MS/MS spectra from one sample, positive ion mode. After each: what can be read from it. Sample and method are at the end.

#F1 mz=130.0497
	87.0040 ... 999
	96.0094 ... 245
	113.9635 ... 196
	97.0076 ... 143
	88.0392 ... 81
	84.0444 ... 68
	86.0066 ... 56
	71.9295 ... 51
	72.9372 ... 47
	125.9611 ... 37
The ion is C5H8NO3+. Possibly formed in the source. Much of the strong signal is not assigned to this ion. The spectrum may be mixed. tR 7.2 min. Collision energy 40.

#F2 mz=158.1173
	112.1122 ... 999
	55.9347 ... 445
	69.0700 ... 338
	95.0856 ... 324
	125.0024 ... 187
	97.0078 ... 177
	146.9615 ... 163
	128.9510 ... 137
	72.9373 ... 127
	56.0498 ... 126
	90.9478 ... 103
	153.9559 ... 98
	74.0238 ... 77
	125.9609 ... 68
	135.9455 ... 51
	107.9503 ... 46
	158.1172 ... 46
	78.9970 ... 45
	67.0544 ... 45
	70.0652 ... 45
Likely formula C8H15NO2 ([M+H]+, ion C8H16NO2+). Class: Carboxylic acids and derivatives. tR 7.3 min. Collision energy 40.
Ranked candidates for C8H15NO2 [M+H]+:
2-aminooct-5-enoic acid, CCC=CCCC(N)C(=O)O, p=0.47
2-amino-6-methylhept-5-enoic acid, CC(C)=CCCC(N)C(=O)O, p=0.05
5-propylpyrrolidine-2-carboxylic acid, CCCC1CCC(C(=O)O)N1, p=0.05
none of these, p=0.43
Peak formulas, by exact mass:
m/z 56.0498 C3H6N+
m/z 67.0544 C5H7+ (C3H9NO2 lost)
m/z 69.0700 C5H9+ (C3H7NO2 lost)
m/z 70.0652 C4H8N+ (C4H8O2 lost)
m/z 74.0238 C2H4NO2+ (C6H12 lost)
m/z 95.0856 C7H11+ (CH5NO2 lost)
m/z 112.1122 C7H14N+ (CH2O2 lost)
m/z 158.1172 precursor

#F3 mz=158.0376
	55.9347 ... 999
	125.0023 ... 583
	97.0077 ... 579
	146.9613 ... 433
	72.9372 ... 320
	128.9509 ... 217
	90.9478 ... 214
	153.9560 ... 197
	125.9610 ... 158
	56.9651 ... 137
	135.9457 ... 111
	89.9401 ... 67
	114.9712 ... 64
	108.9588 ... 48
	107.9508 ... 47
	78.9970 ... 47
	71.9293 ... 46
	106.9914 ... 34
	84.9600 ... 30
Reads as iron adduct ion (FeC4H12N3+). The spectrum may be mixed. tR 7.2 min. Collision energy 40.

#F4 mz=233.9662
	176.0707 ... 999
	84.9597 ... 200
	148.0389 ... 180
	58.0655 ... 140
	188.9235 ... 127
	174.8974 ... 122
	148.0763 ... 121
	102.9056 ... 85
Unassigned. tR 7.0 min. Collision energy 40.

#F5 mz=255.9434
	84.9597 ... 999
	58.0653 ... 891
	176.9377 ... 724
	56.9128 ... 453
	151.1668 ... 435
Reads as inorganic or metal-containing ion. tR 6.8 min. Collision energy 40.

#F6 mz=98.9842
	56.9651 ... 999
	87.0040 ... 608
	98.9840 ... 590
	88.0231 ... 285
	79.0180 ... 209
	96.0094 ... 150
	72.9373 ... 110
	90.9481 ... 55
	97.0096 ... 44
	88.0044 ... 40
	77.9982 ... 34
Best ion formula, uncertain: C2H4KO2+. Much of the strong signal is not assigned to this ion. The spectrum may be mixed. tR 6.9 min. Collision energy 40.

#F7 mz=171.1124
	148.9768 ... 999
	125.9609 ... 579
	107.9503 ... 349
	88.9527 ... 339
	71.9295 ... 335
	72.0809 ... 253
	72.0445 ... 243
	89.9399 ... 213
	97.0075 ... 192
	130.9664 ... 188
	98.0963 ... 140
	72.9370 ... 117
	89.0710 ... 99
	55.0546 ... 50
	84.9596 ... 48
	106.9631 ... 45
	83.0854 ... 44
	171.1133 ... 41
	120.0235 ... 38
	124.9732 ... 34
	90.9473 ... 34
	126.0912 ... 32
Likely formula C8H14N2O2 ([M+H]+, ion C8H15N2O2+). Much of the strong signal is not assigned to this ion. The spectrum may be mixed. tR 7.0 min. Collision energy 40.

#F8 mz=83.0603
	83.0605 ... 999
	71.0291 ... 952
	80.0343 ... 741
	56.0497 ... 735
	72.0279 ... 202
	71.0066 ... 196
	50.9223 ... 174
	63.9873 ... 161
Best ion formula, uncertain: C4H7N2+. Much of the strong signal is not assigned to this ion. tR 7.3 min. Collision energy 40.

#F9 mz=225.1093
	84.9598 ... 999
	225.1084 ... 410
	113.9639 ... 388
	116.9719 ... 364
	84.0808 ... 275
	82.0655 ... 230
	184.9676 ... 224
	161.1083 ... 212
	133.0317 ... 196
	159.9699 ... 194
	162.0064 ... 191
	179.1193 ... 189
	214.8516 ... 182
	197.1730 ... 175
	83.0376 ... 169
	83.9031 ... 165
Unknown. tR 7.2 min. Collision energy 40.

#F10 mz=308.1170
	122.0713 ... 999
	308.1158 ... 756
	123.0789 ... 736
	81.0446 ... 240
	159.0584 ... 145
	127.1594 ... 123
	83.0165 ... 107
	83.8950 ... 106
No annotation. tR 7.1 min. Collision energy 40.

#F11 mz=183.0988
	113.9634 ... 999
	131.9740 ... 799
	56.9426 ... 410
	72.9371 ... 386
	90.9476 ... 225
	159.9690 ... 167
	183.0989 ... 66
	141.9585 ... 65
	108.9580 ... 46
Reads as inorganic or metal-containing ion. The spectrum may be mixed. tR 7.0 min. Collision energy 40.

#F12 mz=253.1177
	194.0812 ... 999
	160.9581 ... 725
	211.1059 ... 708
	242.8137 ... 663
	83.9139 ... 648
Best ion formula, uncertain: C12H17N2O4+. Much of the strong signal is not assigned to this ion. tR 7.5 min. Collision energy 40.

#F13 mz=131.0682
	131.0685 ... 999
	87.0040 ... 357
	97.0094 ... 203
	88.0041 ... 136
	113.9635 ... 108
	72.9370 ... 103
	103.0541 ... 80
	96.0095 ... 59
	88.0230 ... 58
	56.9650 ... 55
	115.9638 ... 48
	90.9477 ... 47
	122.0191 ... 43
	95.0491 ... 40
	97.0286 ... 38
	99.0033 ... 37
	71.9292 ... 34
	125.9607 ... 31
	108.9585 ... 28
Not annotated. tR 7.0 min. Collision energy 40.

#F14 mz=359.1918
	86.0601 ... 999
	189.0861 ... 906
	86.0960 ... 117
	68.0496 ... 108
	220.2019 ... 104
No confident match or formula. tR 7.0 min. Collision energy 40.

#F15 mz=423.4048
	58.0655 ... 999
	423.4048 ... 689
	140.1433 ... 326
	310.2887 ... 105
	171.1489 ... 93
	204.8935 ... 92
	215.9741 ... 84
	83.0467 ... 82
Tentative formulas, best first: C25H51N4O+ (61% of fragment height). The first would be C25H50N4O as [M+H]+. Under C25H51N4O+: fragment formulas: 171.1489 C9H19N2O+, 140.1433 C9H18N+, 58.0655 C3H8N+. tR 7.0 min. Collision energy 40.

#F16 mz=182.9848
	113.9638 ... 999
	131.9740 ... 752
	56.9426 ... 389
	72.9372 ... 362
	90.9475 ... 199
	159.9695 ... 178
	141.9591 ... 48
Reads as inorganic or metal-containing ion. tR 7.1 min. Collision energy 40.

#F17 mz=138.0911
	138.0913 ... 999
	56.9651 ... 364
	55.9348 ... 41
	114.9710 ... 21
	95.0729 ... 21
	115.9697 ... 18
Best ion formula, uncertain: C8H12NO+. This spectrum alone may not be enough to confirm it. tR 6.8 min. Collision energy 40.

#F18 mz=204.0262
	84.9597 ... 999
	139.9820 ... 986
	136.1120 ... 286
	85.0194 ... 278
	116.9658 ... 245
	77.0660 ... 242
Reads as inorganic or metal-containing ion. The spectrum may be mixed. tR 6.9 min. Collision energy 40.

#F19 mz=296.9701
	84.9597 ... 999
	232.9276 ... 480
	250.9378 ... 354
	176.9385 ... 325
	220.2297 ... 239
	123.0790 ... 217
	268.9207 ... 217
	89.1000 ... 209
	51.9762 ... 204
Reads as inorganic or metal-containing ion. tR 7.2 min. Collision energy 40.

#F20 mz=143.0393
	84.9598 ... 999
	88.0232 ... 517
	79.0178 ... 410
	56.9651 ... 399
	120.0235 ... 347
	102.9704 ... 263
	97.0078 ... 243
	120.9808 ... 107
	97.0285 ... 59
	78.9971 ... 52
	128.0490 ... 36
No annotation. tR 7.4 min. Collision energy 40.

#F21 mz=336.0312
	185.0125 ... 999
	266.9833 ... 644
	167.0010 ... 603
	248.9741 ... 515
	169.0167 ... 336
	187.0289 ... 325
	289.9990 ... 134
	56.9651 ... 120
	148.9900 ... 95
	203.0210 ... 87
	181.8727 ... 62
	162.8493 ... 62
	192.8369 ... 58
Reads as metal adduct ion. tR 7.4 min. Collision energy 40.

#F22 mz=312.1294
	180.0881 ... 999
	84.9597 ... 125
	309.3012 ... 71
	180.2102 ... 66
Likely formula C12H17N5O5 ([M+H]+, ion C12H18N5O5+). tR 7.1 min. Collision energy 40.
Ranked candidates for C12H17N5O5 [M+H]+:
N2,N2-Dimethylguanosine, CN(C)c1nc2c(ncn2C2OC(CO)C(O)C2O)c(=O)[nH]1, p=0.41
OCCNc1ncnc2c1ncn2C1OC(CO)C(O)C1O, p=0.04
none of these, p=0.55
Peak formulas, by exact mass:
m/z 180.0881 C7H10N5O+

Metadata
Species: Canis lupus familiaris
Acquired on: Thermo Q Exactive Orbitrap
Run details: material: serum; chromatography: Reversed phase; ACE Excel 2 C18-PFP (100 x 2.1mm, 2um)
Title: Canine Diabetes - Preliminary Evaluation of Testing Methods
